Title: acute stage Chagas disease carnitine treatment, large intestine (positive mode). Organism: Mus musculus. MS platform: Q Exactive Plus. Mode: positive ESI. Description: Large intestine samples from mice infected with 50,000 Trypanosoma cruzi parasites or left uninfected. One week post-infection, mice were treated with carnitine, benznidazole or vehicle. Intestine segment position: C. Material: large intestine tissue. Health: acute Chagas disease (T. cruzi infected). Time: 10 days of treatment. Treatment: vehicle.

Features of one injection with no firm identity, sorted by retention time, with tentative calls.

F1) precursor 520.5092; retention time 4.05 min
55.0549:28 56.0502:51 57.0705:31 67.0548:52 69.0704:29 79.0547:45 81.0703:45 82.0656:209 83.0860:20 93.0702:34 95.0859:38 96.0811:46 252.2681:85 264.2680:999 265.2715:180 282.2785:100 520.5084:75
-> Ion formula C34H66NO2+; adduct and structure open.

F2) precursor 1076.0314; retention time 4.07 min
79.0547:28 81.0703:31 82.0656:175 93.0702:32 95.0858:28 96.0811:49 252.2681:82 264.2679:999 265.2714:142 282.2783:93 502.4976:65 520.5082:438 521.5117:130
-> Ion formula C68H135N2O6+; adduct and structure open.

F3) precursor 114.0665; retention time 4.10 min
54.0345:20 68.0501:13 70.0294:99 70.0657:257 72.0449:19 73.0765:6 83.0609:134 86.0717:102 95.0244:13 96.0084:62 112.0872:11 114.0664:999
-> Ion formula C4H8N3O+; adduct and structure open.

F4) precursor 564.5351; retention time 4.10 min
55.0549:55[C4H7+] 56.0502:53[C3H6N+] 57.0706:28 60.0450:20 67.0548:60[C5H7+] 69.0705:35 79.0548:44[C6H7+] 81.0704:75[C6H9+] 82.0656:220[C5H8N+] 83.0859:25 91.0544:22 93.0701:39 95.0858:57[C7H11+] 96.0811:42[C6H10N+] 109.1013:23 250.2523:72 262.2524:999[C18H32N+] 263.2556:189 264.2681:74[C18H34N+] 280.2631:93[C18H34NO+] 528.5156:27 546.5250:93[C36H68NO2+] 547.5276:38
-> A weak lead: Cer 36:2;O2, C36H69NO3, [M+H]+.

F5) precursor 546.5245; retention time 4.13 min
55.0549:50[C4H7+] 56.0502:58[C3H6N+] 57.0705:25 67.0548:73[C5H7+] 69.0704:48[C5H9+] 79.0547:49[C6H7+] 81.0703:78[C6H9+] 82.0656:238[C5H8N+] 83.0860:27 91.0544:28 93.0703:30 95.0859:59[C7H11+] 96.0811:54[C6H10N+] 107.0858:24 109.1012:21 250.2528:72[C17H32N+] 262.2524:999[C18H32N+] 263.2556:201 264.2680:150 265.2709:24 280.2628:93 528.5126:23 546.5240:92[C36H68NO2+ precursor]
-> A weak lead: Cer 36:2;O2, C36H69NO3, [M+H-H2O]+.

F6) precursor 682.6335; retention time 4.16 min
55.0549:165[C4H7+] 56.0502:140[C3H6N+] 57.0706:141[C4H9+] 60.0450:999[C2H6NO+] 67.0549:152[C5H7+] 69.0705:154[C5H9+] 71.0861:89[C5H11+] 79.0548:73[C6H7+] 81.0704:252[C6H9+] 82.0657:112[C5H8N+] 83.0859:141[C6H11+] 86.0604:233[C4H8NO+] 93.0701:107[C7H9+] 95.0857:164[C7H11+] 97.1015:69[C7H13+] 107.0856:65[C8H11+] 109.1013:71[C8H13+] 264.2678:477 265.2500:59 270.2786:79[C17H36NO+] 282.2786:707[C18H36NO+] 283.2812:139 300.2889:201 301.2915:63 424.3784:72[C26H50NO3+] 646.6088:105 664.6239:605[C42H82NO4+] 665.6270:267
-> A weak lead: Cer 42:1;O4, C42H83NO5, [M+H]+.

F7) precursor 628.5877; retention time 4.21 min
55.0549:417[C4H7+] 56.0501:169[C3H6N+] 57.0706:825[C4H9+] 60.0451:999[C2H6NO+] 67.0548:841[C5H7+] 69.0705:453[C5H9+] 71.0861:459[C5H11+] 79.0548:559[C6H7+] 81.0703:702[C6H9+] 82.0656:162[C5H8N+] 83.0860:314[C6H11+] 85.1016:215[C6H13+] 86.0604:239[C4H8NO+] 91.0546:730[C7H7+] 93.0702:595[C7H9+] 95.0858:782[C7H11+] 97.1013:163[C7H13+] 105.0700:330[C8H9+] 107.0857:235[C8H11+] 109.1013:295[C8H13+] 119.0857:276[C9H11+] 121.1013:157[C9H13+] 264.2677:452 282.2785:703 300.2899:222[C18H38NO2+] 341.3045:615[C21H41O3+] 610.5751:895 611.5827:236
-> A weak lead: Cer 38:0;O4, C38H77NO5, [M+H]+.

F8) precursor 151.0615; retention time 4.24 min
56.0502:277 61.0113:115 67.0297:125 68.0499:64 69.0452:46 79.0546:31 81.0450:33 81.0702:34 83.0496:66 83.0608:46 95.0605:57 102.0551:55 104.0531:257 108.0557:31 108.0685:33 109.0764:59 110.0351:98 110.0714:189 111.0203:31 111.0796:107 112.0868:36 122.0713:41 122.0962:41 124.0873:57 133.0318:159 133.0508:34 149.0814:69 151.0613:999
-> Best ion formula, uncertain: C6H7N4O+.

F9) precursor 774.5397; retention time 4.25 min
55.0549:41[C4H7+] 57.0705:32 60.0814:66[C3H10N+] 67.0548:115[C5H7+] 69.0342:30 69.0704:51[C5H9+] 71.0735:36 79.0547:85[C6H7+] 81.0703:84[C6H9+] 86.0968:299[C5H12N+] 87.1001:37 91.0545:86[C7H7+] 93.0702:65[C7H9+] 95.0858:61[C7H11+] 97.0650:31 98.9845:31 105.0702:37 107.0856:29 120.9661:155 124.9998:218[C2H6O4P+] 164.0080:128 184.0731:999[C5H15NO4P+] 185.0768:133 186.0776:53 385.2729:115[C18H42O6P+] 392.2918:30 731.4951:41 774.5375:40[C45H77NO7P+ precursor]
-> Best ion formula, uncertain: C45H77NO7P+. This scan alone may not settle the call.

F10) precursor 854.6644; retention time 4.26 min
60.0814:42[C3H10N+] 71.0735:38 86.0968:300[C5H12N+] 98.9846:27 104.1073:23 124.9998:205[C2H6O4P+] 146.9816:21 184.0732:999[C5H15NO4P+] 185.0766:61 854.6675:158[C49H93NO8P+ precursor]
-> Best ion formula, uncertain: C49H93NO8P+.

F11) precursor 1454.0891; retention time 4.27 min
104.1072:23 105.0702:24 107.0857:22 119.0856:22 121.1012:22 124.9998:202 184.0731:999 185.0766:57 339.2885:121[C19H40NaO3+] 340.2917:21 361.2730:141 362.2762:29 364.2601:68 392.2916:87 561.5242:24 611.5389:33 613.5543:21 692.5577:33 718.5724:60 719.5745:34 720.5611:25 734.5674:59 735.5717:29 1452.1353:32
-> Likely the lipid PC O-32:2 (C40H78NO7P, [2M+Na]+). Another ion of the same compound would help confirm this.

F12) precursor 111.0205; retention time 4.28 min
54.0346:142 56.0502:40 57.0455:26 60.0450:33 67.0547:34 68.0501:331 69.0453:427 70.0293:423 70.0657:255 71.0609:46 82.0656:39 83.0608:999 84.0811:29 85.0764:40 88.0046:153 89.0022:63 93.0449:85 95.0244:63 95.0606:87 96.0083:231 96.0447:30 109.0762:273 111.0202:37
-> By mass alone: 96.0083 C4H2NO2+, 95.0244 C4H3N2O+. No confident formula. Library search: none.

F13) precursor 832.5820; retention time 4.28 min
60.0450:31 60.0814:60[C3H10N+] 67.0548:70[C5H7+] 69.0705:32 71.0735:88 71.0861:38 79.0546:49[C6H7+] 81.0704:63[C6H9+] 86.0968:580[C5H12N+] 91.0546:68[C7H7+] 93.0702:42[C7H9+] 95.0858:55[C7H11+] 98.9844:35 105.0702:39 119.0858:21 124.9998:225 146.9815:267[C2H5NaO4P+] 184.0731:999 185.0767:29 282.2783:26 649.5150:169 650.5182:67 652.6231:32 773.5070:98 774.5086:47 832.5823:80[C46H84NNaO8P+ precursor]
-> Best ion formula, uncertain: C46H84NNaO8P+.

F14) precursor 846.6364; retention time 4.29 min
60.0451:23 60.0814:55[C3H10N+] 71.0734:34 86.0968:303[C5H12N+] 98.9845:38 104.1071:21 124.9998:214 184.0731:999 185.0769:58
-> Best ion formula, uncertain: C48H90NNaO7P+. Another ion of the same compound would help confirm this.

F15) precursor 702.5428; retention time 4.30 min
55.0549:231[C4H7+] 57.0342:101[C3H5O+] 57.0706:150[C4H9+] 67.0548:238[C5H7+] 69.0340:57[C4H5O+] 69.0704:340[C5H9+] 71.0861:84[C5H11+] 79.0546:105[C6H7+] 81.0704:232[C6H9+] 83.0859:221[C6H11+] 86.0968:138[C5H12N+] 93.0703:124[C7H9+] 95.0859:212[C7H11+] 97.0650:63[C6H9O+] 97.1015:116[C7H13+] 107.0857:73[C8H11+] 109.1014:102[C8H13+] 111.1169:47[C8H15+] 121.1013:98[C9H13+] 124.9998:104[C2H6O4P+] 135.1167:94[C10H15+] 184.0732:480[C5H15NO4P+] 266.2837:106[C18H36N+] 279.2670:47 313.2724:96 339.2886:999 340.2924:214 364.2602:270[C22H36O4+•]
-> Ion formula C39H77NO7P+; adduct and structure open.
